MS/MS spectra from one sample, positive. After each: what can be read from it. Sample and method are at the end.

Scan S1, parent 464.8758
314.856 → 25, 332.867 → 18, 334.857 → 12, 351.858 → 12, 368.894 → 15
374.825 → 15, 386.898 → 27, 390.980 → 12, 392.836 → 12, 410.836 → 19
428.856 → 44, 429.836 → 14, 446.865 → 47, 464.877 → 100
Neutral losses: H2O to 446.865, H2O + NH3 to 429.836, 2 H2O to 428.856. Formula: undetermined. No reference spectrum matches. Retention time: 1.0 min.

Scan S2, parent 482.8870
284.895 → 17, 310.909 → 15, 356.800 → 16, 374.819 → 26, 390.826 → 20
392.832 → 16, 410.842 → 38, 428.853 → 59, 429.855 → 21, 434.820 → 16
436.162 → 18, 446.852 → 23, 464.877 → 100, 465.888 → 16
Neutral losses: H2O to 464.877, 3 H2O to 428.853. Formula: undetermined. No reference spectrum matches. Retention time: 1.1 min.

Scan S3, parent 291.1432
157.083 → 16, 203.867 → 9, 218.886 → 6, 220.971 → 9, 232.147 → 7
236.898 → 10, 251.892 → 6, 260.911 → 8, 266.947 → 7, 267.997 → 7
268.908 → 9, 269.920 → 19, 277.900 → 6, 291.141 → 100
Ion formula probably C11H24NaO7+. This ion alone may not settle the call. Retention time: 1.1 min.

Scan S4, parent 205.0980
100.982 → 2, 118.064 → 2, 144.080 → 2, 146.060 → 15 (C9H8NO+ loss of C2H5NO), 147.063 → 1
159.092 → 2, 170.962 → 2, 173.964 → 1, 187.011 → 2, 188.006 → 1
188.071 → 100 (C11H10NO2+ loss of NH3), 188.143 → 1, 189.074 → 9, 205.097 → 20 (C11H13N2O2+ precursor)
Likely Tryptophan, NC(Cc1c[nH]c2ccccc12)C(=O)O (C11H12N2O2, [M+H]+). Likely class: Indoles and derivatives. Retention time: 1.1 min.
Possible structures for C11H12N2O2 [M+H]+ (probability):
Tryptophan, NC(Cc1c[nH]c2ccccc12)C(=O)O: 0.82
none of these: 0.18

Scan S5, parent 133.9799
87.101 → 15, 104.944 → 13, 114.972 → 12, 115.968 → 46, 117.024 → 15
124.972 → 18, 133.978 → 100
Likely inorganic or metal-containing ion. This scan alone may not settle the call. Retention time: 1.1 min.

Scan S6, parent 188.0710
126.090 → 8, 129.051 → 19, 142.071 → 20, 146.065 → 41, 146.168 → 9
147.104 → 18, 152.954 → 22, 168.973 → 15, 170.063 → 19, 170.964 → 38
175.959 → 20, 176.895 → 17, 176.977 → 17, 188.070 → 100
The ion is C11H10NO2+. This scan alone may not settle the call. Much of the strong signal is not assigned to this ion. Retention time: 1.2 min.

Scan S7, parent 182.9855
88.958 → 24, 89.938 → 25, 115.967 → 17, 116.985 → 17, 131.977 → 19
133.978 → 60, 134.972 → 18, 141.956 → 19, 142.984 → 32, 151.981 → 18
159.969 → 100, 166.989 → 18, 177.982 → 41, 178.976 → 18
Ion formula probably C9H4NaOS+. This scan alone may not settle the call. Much of the strong signal is not assigned to this ion. Retention time: 1.2 min.

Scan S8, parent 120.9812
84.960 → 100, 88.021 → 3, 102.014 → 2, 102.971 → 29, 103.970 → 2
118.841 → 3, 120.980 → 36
Neutral losses: H2O to 102.971, 2 H2O to 84.960. Formula: undetermined. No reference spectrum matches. Retention time: 1.3 min.

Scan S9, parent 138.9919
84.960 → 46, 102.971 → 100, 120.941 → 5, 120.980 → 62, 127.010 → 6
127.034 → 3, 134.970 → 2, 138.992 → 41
Reads as calcium adduct ion (CaCH7O5+). Retention time: 1.3 min.

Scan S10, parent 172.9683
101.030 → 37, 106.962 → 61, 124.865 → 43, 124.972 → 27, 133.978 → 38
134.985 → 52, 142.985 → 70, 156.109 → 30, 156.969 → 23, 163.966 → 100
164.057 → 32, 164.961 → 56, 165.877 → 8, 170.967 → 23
Likely inorganic or metal-containing ion. This scan alone may not settle the call. Retention time: 1.3 min.

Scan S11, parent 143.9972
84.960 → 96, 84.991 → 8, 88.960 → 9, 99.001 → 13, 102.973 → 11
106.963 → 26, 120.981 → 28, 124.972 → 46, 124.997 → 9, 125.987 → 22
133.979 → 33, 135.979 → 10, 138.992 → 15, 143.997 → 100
Likely inorganic or metal-containing ion. Retention time: 1.3 min.

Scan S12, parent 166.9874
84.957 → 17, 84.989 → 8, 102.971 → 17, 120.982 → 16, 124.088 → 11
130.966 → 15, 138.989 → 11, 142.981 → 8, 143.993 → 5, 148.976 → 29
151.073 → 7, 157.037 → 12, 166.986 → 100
Likely inorganic or metal-containing ion. This scan alone may not settle the call. Retention time: 1.3 min.

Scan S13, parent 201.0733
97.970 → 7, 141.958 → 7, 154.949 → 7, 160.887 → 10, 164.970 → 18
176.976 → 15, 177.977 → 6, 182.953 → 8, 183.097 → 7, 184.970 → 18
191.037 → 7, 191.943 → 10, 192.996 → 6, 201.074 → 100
Likely inorganic or metal-containing ion. This scan alone may not settle the call. Retention time: 1.3 min.

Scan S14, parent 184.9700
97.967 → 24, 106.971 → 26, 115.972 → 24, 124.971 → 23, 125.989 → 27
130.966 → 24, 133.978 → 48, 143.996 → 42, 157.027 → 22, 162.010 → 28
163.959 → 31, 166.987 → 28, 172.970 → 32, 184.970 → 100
Likely inorganic or metal-containing ion. This scan alone may not settle the call. Retention time: 1.3 min.

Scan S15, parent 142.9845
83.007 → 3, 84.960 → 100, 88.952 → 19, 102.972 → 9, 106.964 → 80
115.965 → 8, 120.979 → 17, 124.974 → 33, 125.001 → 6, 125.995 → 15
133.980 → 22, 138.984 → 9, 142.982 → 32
Likely inorganic or metal-containing ion. Retention time: 1.4 min.

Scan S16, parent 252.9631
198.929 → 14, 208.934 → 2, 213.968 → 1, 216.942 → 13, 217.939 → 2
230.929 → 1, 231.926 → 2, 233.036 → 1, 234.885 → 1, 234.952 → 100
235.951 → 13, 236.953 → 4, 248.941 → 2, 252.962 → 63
Likely inorganic or metal-containing ion. Retention time: 1.4 min.

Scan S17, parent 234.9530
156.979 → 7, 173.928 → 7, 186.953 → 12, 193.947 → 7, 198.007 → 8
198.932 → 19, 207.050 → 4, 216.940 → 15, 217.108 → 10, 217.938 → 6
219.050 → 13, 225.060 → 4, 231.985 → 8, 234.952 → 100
Likely inorganic or metal-containing ion. This scan alone may not settle the call. Retention time: 1.4 min.

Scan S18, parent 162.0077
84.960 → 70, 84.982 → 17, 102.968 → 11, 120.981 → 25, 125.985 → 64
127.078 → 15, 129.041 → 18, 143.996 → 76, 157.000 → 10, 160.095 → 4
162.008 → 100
Likely inorganic or metal-containing ion. Retention time: 1.5 min.

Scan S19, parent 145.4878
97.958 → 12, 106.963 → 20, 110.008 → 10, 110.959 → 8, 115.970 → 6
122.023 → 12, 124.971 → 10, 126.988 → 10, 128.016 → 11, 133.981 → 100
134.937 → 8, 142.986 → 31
Likely inorganic or metal-containing ion. Retention time: 1.5 min.

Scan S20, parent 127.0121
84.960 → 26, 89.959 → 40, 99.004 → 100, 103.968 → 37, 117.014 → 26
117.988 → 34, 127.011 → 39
Likely inorganic or metal-containing ion. This scan alone may not settle the call. Retention time: 1.5 min.

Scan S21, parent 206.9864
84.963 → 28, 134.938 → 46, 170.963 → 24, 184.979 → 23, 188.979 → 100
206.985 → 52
Likely inorganic or metal-containing ion. This scan alone may not settle the call. Retention time: 1.5 min.

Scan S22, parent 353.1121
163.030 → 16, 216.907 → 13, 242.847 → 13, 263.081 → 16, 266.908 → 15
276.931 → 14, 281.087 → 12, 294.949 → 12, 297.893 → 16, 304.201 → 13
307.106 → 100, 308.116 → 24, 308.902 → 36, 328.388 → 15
Ion formula probably C19H17N2O5+. This scan alone may not settle the call. Much of the strong signal is not assigned to this ion. Retention time: 1.6 min.

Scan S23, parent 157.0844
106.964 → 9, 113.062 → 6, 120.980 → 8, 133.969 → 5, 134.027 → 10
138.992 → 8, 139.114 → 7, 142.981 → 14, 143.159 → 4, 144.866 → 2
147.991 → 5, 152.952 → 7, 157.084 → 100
Ion formula probably C6H14NaO3+. This scan alone may not settle the call. Retention time: 1.6 min.

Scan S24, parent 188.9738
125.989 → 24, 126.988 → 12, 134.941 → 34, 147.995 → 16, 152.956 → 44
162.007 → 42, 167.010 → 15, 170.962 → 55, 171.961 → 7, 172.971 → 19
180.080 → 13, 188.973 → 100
Likely inorganic or metal-containing ion. Retention time: 1.6 min.

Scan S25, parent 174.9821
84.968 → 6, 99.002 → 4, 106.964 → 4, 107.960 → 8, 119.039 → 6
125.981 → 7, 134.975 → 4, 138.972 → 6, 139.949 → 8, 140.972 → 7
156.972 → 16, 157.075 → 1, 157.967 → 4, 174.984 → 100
Likely inorganic or metal-containing ion. This scan alone may not settle the call. Retention time: 1.6 min.

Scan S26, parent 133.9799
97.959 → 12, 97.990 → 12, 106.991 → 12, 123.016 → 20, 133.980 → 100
Likely inorganic or metal-containing ion. This scan alone may not settle the call. Retention time: 1.6 min.

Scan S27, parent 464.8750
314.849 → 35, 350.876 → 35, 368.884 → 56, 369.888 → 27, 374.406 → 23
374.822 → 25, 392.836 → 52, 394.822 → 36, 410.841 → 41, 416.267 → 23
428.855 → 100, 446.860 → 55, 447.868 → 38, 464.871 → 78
Neutral losses: 2 H2O to 428.855, 3 H2O to 410.841. Formula: undetermined. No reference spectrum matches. Retention time: 1.6 min.

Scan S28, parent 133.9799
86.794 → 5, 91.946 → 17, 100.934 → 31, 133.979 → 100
Likely inorganic or metal-containing ion. This scan alone may not settle the call. Retention time: 1.6 min.

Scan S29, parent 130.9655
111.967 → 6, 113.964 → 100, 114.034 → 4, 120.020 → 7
Likely inorganic or metal-containing ion. Retention time: 1.7 min.

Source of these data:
Source: Homo sapiens
MS platform: maXis
Extract: ethanol-water 1:1
Material: facial skin swab
Clinical group: healthy
Method: C18 reverse phase, ESI positive, maXis
Data set: Shiseido skin samples
